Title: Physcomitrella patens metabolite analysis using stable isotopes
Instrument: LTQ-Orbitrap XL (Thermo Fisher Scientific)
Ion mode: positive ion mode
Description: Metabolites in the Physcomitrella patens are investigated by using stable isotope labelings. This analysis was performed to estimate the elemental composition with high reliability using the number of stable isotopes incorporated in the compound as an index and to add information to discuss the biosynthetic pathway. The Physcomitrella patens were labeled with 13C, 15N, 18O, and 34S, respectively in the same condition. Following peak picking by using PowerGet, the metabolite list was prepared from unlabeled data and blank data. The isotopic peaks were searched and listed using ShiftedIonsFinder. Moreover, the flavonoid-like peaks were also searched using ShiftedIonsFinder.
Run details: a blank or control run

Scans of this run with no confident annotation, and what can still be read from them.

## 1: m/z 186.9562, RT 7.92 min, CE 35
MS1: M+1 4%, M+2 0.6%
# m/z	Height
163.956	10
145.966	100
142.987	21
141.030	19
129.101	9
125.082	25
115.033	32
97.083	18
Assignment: Reads as inorganic or metal-containing ion. A better scan would help confirm this.

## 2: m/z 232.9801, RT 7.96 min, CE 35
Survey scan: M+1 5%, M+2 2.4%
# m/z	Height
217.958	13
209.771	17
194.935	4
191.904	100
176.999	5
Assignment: Reads as inorganic or metal-containing ion. A better scan would help confirm this.

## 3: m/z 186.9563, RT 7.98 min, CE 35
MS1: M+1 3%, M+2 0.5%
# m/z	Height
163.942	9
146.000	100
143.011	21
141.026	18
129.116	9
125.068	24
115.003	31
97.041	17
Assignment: Reads as inorganic or metal-containing ion. A better scan would help confirm this.

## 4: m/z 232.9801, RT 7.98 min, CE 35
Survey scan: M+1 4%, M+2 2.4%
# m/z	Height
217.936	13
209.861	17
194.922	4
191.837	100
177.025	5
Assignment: Reads as inorganic or metal-containing ion. A better scan would help confirm this.

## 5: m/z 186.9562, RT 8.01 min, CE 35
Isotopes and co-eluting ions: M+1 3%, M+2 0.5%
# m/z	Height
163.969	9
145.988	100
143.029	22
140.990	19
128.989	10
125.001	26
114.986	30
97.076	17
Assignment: Reads as inorganic or metal-containing ion. A better scan would help confirm this.

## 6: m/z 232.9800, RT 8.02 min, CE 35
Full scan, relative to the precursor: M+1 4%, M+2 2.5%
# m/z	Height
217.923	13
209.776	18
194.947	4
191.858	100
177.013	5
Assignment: Reads as inorganic or metal-containing ion. A better scan would help confirm this.

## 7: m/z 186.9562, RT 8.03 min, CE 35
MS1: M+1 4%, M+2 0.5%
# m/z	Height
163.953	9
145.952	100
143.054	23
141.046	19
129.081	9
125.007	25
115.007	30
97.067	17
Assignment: Reads as inorganic or metal-containing ion. A better scan would help confirm this.

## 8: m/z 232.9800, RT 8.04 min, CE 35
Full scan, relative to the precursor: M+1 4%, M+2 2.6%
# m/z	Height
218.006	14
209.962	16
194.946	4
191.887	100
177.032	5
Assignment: Reads as inorganic or metal-containing ion.
